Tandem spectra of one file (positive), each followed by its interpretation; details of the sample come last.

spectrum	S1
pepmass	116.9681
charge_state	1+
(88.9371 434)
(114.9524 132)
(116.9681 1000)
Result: Reads as inorganic or metal-containing ion. Retention 14.7 min.

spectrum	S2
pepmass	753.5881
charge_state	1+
(57.0705 114) [C4H9+]
(67.0549 117) [C5H7+]
(69.0705 143) [C5H9+]
(71.0861 120) [C5H11+]
(81.0704 108) [C6H9+]
(83.0861 78) [C6H11+]
(85.1016 81) [C6H13+]
(86.0969 671) [C5H12N+]
(92.0222 138)
(95.0861 82) [C7H11+]
(97.1015 82) [C7H13+]
(146.9814 535) [C2H5NaO4P+]
(184.0729 144)
(362.2767 146)
(363.2812 88)
(391.2803 83)
(570.5209 823)
(571.5237 97)
(611.5395 243)
(612.5404 169)
(694.5118 371)
(753.5865 1000) [C41H83N2NaO6P+ precursor]
Result: Ion formula C41H83N2NaO6P+; adduct and structure open. Likely class: Sphingolipids. Retention 14.7 min.

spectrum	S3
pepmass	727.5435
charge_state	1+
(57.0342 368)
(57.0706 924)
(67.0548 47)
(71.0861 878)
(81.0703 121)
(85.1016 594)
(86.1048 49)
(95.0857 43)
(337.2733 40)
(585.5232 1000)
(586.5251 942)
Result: Precursor loses C2H8NO4P to 586.5251. By mass alone: 85.1016 C6H13+, 81.0703 C6H9+, 71.0861 C5H11+. No formula scored well. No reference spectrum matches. Retention 14.7 min.

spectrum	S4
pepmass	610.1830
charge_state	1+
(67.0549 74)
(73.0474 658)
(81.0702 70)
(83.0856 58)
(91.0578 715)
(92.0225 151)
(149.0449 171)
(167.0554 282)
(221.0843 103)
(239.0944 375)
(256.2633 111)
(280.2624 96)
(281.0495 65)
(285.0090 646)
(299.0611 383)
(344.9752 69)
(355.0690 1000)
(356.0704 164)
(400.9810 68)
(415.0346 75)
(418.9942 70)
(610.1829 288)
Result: Reads as siloxane background ion. Retention 14.8 min.

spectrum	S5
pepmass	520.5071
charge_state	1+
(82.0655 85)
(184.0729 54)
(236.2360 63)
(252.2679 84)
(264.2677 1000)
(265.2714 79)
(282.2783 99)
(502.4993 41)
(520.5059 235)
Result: Ion formula C34H66NO2+; adduct and structure open. Retention 14.8 min.

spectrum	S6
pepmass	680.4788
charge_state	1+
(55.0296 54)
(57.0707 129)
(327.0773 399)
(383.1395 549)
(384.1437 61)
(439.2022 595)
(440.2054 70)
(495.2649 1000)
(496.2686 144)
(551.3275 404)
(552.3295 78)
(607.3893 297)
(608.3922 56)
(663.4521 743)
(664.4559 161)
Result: Ion formula C42H67NO4P+; adduct and structure open. Retention 14.9 min.

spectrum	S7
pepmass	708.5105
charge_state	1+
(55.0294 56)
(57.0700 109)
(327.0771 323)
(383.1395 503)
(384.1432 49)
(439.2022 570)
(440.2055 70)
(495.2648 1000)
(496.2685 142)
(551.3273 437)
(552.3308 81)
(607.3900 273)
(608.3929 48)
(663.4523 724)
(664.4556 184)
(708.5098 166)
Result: By mass alone: 57.0700 C4H9+, 55.0294 C2H3N2+. No formula scored well. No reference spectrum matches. Retention 14.9 min.

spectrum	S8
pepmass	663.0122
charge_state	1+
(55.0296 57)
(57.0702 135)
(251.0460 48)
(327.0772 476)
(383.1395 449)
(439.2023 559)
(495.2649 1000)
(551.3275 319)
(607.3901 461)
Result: By mass alone: 57.0702 C4H9+, 55.0296 C2H3N2+. No formula scored well. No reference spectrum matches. Retention 14.9 min.

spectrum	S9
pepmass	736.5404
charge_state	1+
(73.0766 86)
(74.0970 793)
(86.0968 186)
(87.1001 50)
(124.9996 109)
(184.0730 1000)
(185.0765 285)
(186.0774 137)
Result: By mass alone: 86.0968 C5H12N+, 74.0970 C4H12N+, 73.0766 C3H9N2+. No formula scored well. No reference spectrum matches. Retention 15.0 min.

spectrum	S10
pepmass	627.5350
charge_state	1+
(57.0706 285) [C4H9+]
(67.0549 322) [C5H7+]
(69.0705 159) [C5H9+]
(71.0861 379) [C5H11+]
(79.0548 213) [C6H7+]
(81.0704 296) [C6H9+]
(83.0860 145) [C6H11+]
(85.1016 208) [C6H13+]
(91.0546 386) [C7H7+]
(93.0703 199) [C7H9+]
(95.0859 405) [C7H11+]
(97.1017 99) [C7H13+]
(105.0701 217) [C8H9+]
(107.0858 75) [C8H11+]
(109.1014 125) [C8H13+]
(117.0697 78) [C9H9+]
(119.0856 232) [C9H11+]
(131.0854 85) [C10H11+]
(133.1009 127) [C10H13+]
(203.1793 70) [C15H23+]
(341.3044 525)
(627.5333 1000) [C41H71O4+ precursor]
Result: Best ion formula, uncertain: C41H71O4+. Retention 15.0 min.

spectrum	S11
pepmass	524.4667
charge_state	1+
(57.0706 71) [C4H9+]
(58.0657 16) [C3H8N+]
(60.0450 42) [C2H6NO+]
(67.0549 102) [C5H7+]
(70.0657 15) [C4H8N+]
(71.0497 28) [C4H7O+]
(71.0861 30) [C5H11+]
(85.0652 359) [C5H9O+]
(92.0240 39)
(99.0442 33) [C5H7O2+]
(100.0760 41) [C5H10NO+]
(114.0914 177) [C6H12NO+]
(160.0970 15) [C7H14NO3+]
(184.0742 27)
(336.3615 82)
(352.3929 52)
(354.3731 40) [C23H48NO+]
(394.4037 113)
(422.3975 30)
(440.4118 47) [C27H54NO3+ (loss of C5H8O)]
(524.4669 1000) [C32H62NO4+ precursor]
Result: Best ion formula, uncertain: C32H62NO4+. Retention 15.0 min.

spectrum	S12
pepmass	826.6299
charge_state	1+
(60.0815 74) [C3H10N+]
(86.0969 328) [C5H12N+]
(124.9997 89) [C2H6O4P+]
(139.0152 198) [C3H8O4P+]
(184.0730 1000) [C5H15NO4P+]
(185.0766 75)
(198.0887 786) [C6H17NO4P+]
(544.3393 105) [C28H51NO7P+]
(826.6296 116) [C47H89NO8P+ precursor]
Result: Best ion formula, uncertain: C47H89NO8P+. Likely class: Glycerophospholipids. Retention 15.0 min.

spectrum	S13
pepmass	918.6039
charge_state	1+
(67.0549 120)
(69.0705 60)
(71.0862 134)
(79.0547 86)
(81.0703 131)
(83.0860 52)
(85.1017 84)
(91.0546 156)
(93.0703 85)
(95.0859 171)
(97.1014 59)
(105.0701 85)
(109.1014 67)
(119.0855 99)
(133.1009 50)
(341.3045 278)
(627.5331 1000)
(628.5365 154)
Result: Best ion formula, uncertain: C48H89NO13P+. Retention 15.0 min.

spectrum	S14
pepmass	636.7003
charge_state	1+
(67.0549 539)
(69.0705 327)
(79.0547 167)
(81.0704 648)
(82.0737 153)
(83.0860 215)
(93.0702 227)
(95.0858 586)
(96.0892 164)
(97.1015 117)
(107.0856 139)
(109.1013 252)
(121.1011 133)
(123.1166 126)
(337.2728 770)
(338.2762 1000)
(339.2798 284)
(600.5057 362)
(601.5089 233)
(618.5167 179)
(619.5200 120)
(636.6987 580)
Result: By mass alone: 123.1166 C9H15+, 121.1011 C9H13+, 109.1013 C8H13+, 107.0856 C8H11+, 97.1015 C7H13+, 95.0858 C7H11+, 93.0702 C7H9+, 83.0860 C6H11+, 81.0704 C6H9+, 79.0547 C6H7+, 69.0705 C5H9+, 67.0549 C5H7+. No formula scored well. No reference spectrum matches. Retention 15.0 min.

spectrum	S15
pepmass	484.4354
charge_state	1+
(57.0706 54) [C4H9+]
(58.0659 32) [C3H8N+]
(60.0451 83) [C2H6NO+]
(67.0549 20) [C5H7+]
(69.0704 30) [C5H9+]
(71.0861 43) [C5H11+]
(74.0606 75) [C3H8NO+]
(84.0812 28) [C5H10N+]
(85.0652 93) [C5H9O+]
(85.1015 28) [C6H13+]
(96.0811 51) [C6H10N+]
(98.0968 16) [C6H12N+]
(100.0760 52) [C5H10NO+]
(114.0914 39) [C6H12NO+]
(204.1226 116) [C9H18NO4+]
(338.3784 23) [C23H48N+]
(352.3924 46)
(354.3720 37)
(390.4084 119)
(391.4115 18)
(408.4189 46)
(484.4352 1000) [C29H58NO4+ precursor]
Result: Best ion formula, uncertain: C29H58NO4+. This scan alone may not settle the call. Retention 15.0 min.

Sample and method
Species: Homo sapiens
Acquired on: Q-Exactive MS
Study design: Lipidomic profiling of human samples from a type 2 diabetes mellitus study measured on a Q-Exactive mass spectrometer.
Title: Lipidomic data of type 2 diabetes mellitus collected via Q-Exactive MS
Tags: metabolomics
